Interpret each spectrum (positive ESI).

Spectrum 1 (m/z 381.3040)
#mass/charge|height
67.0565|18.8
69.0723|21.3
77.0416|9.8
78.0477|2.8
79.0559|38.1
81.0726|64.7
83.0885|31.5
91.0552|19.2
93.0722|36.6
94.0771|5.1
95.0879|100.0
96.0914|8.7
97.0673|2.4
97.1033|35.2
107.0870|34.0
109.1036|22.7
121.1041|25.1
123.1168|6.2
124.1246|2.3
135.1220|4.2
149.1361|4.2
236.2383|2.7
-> C23H41O4+; most likely C23H40O4 as [M+H]+. No structure assigned. Much of the strong signal is not assigned to this ion. Retention time: 589 s.

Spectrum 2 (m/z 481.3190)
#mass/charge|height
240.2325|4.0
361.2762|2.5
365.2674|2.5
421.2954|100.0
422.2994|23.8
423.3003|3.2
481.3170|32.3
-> [M+Na]+ of C25H46O7; a weak lead is CCCCCCCCCCCCCCCC(CC(=O)OC(CO)COC(C)=O)OC(C)=O or something close to it. Retention time: 590 s.
Peak assignments: 421.2954 = C23H42NaO5+ loss of C2H4O2; 481.3170 = C25H46NaO7+ precursor
Possible structures for C25H46O7 [M+Na]+ (probability): CCCCCCCCCCCCCCCC(CC(=O)OC(CO)COC(C)=O)OC(C)=O: 0.16; other: 0.84

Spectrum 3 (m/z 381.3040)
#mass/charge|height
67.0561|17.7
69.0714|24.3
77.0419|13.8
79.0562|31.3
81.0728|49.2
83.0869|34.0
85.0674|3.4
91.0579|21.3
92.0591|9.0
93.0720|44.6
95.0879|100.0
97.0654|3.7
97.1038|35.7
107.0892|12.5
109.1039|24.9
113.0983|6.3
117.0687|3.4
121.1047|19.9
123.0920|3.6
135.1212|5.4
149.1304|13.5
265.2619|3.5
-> C23H41O4+; most likely C23H40O4 as [M+H]+. No structure assigned. Much of the strong signal is not assigned to this ion. Retention time: 591 s.

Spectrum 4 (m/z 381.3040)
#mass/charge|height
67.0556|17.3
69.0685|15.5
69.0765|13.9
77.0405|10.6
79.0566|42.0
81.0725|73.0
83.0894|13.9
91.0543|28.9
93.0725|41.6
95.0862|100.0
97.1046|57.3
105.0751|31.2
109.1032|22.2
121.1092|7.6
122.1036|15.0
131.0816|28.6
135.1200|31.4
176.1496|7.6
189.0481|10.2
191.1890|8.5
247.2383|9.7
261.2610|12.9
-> Tentative composition C23H41O4+. Much of the strong signal is not assigned to this ion. Retention time: 593 s.

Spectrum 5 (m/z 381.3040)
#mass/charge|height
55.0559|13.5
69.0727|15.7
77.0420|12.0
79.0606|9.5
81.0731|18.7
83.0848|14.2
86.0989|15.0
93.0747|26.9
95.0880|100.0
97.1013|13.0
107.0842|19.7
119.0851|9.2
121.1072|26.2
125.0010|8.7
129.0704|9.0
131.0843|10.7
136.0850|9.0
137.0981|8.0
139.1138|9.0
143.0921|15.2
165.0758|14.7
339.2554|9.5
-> Tentative composition C23H41O4+. Much of the strong signal is not assigned to this ion. Retention time: 595 s.

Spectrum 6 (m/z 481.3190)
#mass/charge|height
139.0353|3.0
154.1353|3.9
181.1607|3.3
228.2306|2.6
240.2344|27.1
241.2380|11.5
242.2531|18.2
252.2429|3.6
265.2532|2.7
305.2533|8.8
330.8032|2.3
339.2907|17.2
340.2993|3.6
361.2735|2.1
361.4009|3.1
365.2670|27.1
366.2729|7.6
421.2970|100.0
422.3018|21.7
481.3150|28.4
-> C25H46NaO7+; most likely C25H46O7 as [M+Na]+. No structure assigned. A better scan would help confirm this. Retention time: 595 s.
Possible structures for C25H46O7 [M+Na]+ (probability): CCCCCCCCCCCCCCCC(CC(=O)OC(CO)COC(C)=O)OC(C)=O: 0.12; other: 0.88

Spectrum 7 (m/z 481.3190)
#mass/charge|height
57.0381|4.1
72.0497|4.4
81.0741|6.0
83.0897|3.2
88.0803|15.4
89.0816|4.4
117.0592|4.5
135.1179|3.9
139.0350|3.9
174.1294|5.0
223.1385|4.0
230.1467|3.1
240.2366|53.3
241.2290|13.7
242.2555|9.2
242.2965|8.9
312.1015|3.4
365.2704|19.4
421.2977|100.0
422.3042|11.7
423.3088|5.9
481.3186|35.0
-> C25H46NaO7+; most likely C25H46O7 as [M+Na]+. No structure assigned. A better scan would help confirm this. Retention time: 596 s.
Peak assignments: 421.2977 = C25H41O5+ loss of H5NaO2; 481.3186 = C25H46NaO7+ precursor
Possible structures for C25H46O7 [M+Na]+ (probability): CCCCCCCCCCCCCCCC(CC(=O)OC(CO)COC(C)=O)OC(C)=O: 0.12; other: 0.88

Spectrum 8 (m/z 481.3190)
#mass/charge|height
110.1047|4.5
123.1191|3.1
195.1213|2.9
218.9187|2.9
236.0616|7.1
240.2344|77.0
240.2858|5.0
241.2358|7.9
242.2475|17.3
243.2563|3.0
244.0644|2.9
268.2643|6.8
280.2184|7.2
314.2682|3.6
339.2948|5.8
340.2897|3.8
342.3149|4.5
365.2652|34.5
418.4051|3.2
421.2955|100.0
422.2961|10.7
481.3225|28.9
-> Tentative composition C25H46NaO7+. A better scan would help confirm this. Retention time: 597 s.

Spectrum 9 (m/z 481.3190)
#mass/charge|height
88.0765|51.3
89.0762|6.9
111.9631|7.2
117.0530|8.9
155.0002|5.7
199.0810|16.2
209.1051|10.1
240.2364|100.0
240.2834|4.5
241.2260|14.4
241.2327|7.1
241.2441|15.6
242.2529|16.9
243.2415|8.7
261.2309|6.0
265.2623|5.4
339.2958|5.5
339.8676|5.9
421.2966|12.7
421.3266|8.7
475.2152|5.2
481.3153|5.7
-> Neutral losses: C2H4O2 to 421.2966. Fragments with one fitting formula: 88.0765 C4H10NO+. Retention time: 599 s.

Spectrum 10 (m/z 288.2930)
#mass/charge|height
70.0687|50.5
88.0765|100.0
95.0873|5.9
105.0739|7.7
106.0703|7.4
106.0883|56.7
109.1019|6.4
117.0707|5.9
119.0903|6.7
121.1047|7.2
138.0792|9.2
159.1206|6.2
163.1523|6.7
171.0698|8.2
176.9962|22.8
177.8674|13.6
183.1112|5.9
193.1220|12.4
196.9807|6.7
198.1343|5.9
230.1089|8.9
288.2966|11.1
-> Fragments with one fitting formula: 88.0765 C4H10NO+. Retention time: 600 s.

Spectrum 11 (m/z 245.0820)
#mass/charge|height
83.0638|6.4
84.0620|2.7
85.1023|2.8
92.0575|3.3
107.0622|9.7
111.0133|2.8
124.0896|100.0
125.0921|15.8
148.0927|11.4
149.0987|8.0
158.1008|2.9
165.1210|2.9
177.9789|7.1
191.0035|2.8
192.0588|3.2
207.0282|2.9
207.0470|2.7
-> Formula candidates: C14H13O4+ (score 0.24, explains 30%). Retention time: 610 s.

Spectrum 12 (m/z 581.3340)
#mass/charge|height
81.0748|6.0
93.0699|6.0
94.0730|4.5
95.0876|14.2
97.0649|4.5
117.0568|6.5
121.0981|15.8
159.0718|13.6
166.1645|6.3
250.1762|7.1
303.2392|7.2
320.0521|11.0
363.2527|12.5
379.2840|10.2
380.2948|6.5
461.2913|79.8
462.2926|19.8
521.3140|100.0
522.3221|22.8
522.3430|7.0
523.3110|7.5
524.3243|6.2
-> C29H50NaO10+; most likely C29H50O10 as [M+Na]+. No structure assigned. A better scan would help confirm this. Retention time: 614 s.
Peak assignments: 93.0699 = C7H9+; 97.0649 = C6H9O+; 363.2527 = C20H36NaO4+; 379.2840 = C21H40NaO4+

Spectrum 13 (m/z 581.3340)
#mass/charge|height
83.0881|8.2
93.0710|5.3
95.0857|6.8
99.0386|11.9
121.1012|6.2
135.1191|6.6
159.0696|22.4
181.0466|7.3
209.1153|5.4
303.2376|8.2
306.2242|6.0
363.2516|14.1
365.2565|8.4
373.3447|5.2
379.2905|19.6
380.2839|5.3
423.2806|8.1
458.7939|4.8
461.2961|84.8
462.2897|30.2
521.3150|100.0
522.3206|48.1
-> Composition C29H50NaO10+; not identified further. A better scan would help confirm this. Retention time: 615 s.

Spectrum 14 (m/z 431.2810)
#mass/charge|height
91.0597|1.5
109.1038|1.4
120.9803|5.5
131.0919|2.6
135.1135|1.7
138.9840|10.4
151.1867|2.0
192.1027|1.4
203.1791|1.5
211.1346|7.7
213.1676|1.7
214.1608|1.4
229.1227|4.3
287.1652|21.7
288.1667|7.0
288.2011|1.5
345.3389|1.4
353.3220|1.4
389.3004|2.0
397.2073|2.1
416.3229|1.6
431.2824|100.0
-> Fragments with one fitting formula: 135.1135 C5H15N2O2+. Retention time: 617 s.

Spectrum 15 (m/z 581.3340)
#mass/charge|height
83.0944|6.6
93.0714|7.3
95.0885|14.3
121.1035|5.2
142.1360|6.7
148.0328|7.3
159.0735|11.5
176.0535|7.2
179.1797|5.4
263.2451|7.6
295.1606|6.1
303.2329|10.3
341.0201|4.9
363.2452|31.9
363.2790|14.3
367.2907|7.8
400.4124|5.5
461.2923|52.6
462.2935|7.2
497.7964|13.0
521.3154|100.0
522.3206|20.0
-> C29H50NaO10+; most likely C29H50O10 as [M+Na]+. No structure assigned. A better scan would help confirm this. Retention time: 617 s.
Peak assignments: 93.0714 = C7H9+; 179.1797 = C13H23+; 521.3154 = C29H45O8+ loss of H5NaO2

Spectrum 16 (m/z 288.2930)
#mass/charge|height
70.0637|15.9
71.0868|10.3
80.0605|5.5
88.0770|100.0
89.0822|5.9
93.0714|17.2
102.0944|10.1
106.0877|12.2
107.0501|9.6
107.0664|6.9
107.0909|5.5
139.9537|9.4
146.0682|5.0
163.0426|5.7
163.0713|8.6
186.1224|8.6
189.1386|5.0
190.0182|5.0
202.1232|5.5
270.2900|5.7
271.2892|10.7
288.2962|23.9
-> Tentative composition C17H38NO2+. Retention time: 619 s.
Peak assignments: 71.0868 = C5H11+; 93.0714 = C7H9+

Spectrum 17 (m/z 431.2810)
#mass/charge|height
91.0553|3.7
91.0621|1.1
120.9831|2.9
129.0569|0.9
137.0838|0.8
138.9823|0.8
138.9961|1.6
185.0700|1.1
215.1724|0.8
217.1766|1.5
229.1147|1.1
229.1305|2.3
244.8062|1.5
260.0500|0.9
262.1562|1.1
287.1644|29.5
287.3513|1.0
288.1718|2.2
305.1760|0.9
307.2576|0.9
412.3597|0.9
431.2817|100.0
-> Tentative composition C24H40NaO5+. Retention time: 619 s.
Peak assignments: 91.0553 = C7H7+; 287.1644 = C16H24NaO3+; 431.2817 = C24H40NaO5+ precursor

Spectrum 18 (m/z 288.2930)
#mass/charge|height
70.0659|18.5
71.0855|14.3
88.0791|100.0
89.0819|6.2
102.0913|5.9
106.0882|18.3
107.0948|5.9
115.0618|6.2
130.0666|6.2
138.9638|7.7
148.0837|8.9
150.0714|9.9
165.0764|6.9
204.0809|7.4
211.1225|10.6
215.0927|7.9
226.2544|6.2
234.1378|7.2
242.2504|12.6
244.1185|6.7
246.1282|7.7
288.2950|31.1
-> Tentative composition C17H38NO2+. Much of the strong signal is not assigned to this ion. Retention time: 625 s.

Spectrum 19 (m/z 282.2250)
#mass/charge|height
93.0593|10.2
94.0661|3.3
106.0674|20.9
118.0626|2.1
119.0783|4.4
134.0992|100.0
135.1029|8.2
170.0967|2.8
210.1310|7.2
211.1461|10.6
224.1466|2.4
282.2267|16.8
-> Tentative composition C20H28N+. A better scan would help confirm this. Much of the strong signal is not assigned to this ion. Retention time: 629 s.

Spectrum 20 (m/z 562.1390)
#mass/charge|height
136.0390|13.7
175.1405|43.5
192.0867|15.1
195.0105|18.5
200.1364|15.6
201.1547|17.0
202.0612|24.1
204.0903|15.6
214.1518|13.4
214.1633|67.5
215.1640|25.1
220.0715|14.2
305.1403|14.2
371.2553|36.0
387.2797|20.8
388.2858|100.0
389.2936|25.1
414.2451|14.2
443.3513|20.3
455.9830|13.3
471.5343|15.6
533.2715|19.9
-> Unknown. Retention time: 643 s.

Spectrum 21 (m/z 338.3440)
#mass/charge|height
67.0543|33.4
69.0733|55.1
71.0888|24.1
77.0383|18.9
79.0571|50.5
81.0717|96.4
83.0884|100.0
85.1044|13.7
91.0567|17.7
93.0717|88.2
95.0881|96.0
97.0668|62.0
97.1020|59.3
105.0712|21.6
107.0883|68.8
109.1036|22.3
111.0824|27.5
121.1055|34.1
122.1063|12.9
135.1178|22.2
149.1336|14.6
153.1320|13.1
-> Composition C22H44NO+; not identified further. Much of the strong signal is not assigned to this ion. Retention time: 644 s.

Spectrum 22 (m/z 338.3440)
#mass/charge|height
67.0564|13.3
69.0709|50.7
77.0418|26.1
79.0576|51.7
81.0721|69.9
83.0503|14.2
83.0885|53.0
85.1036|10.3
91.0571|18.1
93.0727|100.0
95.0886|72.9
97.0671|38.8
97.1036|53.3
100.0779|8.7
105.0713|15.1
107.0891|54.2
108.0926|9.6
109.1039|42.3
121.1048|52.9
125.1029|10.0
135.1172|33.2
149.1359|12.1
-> Composition C22H44NO+; not identified further. Much of the strong signal is not assigned to this ion. Retention time: 645 s.

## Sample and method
Acquired on: Xevo G2 Q-Tof
Preparation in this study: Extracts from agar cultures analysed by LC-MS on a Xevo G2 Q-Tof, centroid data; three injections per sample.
Medium: LB
Run type: medium control
Project: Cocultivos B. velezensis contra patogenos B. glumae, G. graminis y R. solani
